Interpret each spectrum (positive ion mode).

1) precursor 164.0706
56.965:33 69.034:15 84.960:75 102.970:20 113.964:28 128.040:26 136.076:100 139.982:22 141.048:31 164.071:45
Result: Composition C9H10NO2+; not identified further. This scan alone may not settle the call. Elutes at 65 s.

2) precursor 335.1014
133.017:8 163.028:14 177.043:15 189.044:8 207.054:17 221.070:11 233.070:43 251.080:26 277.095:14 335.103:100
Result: Reads as metal adduct ion. Confidence 0.61. Elutes at 65 s.

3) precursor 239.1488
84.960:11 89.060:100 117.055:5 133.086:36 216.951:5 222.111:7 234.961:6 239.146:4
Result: Peaks explained: 117.055 C5H9O3+, 89.060 C4H9O2+. [M+H]+ of C10H22O6, probably pentaethylene glycol, OCCOCCOCCOCCOCCO. Class: Organooxygen compounds. Confidence 0.86. Elutes at 61 s.
Chance of each structure for C10H22O6 [M+H]+: 86% pentaethylene glycol, OCCOCCOCCOCCOCCO | 14% not listed

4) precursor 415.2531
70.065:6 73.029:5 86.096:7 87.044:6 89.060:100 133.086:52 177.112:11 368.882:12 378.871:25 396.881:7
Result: Likely formula C19H34N4O6 ([M+H]+, ion C19H35N4O6+). This scan alone may not settle the call. Confidence 0.75. Elutes at 63 s.

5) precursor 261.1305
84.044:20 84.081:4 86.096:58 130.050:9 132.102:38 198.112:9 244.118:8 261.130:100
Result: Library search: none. No formula scored well. Small ions: 132.102 C6H14NO2+, 86.096 C5H12N+, 84.081 C5H10N+, 84.044 C4H6NO+. Elutes at 61 s.

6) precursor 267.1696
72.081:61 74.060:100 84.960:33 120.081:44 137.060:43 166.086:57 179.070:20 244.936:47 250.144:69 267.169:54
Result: Composition C14H23N2O3+; not identified further. Class: Phenols. This scan alone may not settle the call. Confidence 0.93. Elutes at 64 s.

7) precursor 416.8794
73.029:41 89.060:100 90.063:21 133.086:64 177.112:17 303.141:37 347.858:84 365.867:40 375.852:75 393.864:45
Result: Reads as inorganic or metal-containing ion. Confidence 0.80. Elutes at 60 s.

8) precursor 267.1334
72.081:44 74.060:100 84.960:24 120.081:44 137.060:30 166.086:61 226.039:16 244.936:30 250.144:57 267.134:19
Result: Peaks explained: 166.086 C9H12NO2+, 120.081 C8H10N+, 74.060 C3H8NO+, 72.081 C4H10N+. Likely H-Thr-Phe-OH, CC(O)C(N)C(=O)NC(Cc1ccccc1)C(=O)O or a close isomer (C13H18N2O4, [M+H]+). Class: Carboxylic acids and derivatives. Confidence 0.79. Elutes at 65 s.
Chance of each structure for C13H18N2O4 [M+H]+: 79% H-Thr-Phe-OH, CC(O)C(N)C(=O)NC(Cc1ccccc1)C(=O)O | 21% not listed

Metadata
Source: Homo sapiens
Acquired on: Q Exactive
Study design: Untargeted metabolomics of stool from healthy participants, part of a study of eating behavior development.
Clinical group: healthy
Method: C18 RP-UHPLC, Q Exactive, positive mode
Material: stool
Extract: ethanol-water (9:1)
Data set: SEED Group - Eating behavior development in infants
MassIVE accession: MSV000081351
